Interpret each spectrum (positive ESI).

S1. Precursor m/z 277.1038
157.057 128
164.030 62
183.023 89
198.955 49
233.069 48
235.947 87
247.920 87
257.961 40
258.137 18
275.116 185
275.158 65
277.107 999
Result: Ion formula probably C10H22KO6+. This ion alone may not settle the call. Observed at 1.8 min.

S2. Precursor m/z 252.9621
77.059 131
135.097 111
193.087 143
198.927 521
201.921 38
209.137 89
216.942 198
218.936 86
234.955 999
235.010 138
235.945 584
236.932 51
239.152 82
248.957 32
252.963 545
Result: Likely inorganic or metal-containing ion. Observed at 1.8 min.

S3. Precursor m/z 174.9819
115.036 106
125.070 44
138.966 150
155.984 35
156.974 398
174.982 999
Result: Likely inorganic or metal-containing ion. Observed at 1.8 min.

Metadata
Source: Homo sapiens
Acquired on: maXis
Sample: clinical group: healthy; extract: ethanol-water 1:1; material: facial skin swab; method: C18 reverse phase, ESI positive, maXis
Title: Shiseido skin samples
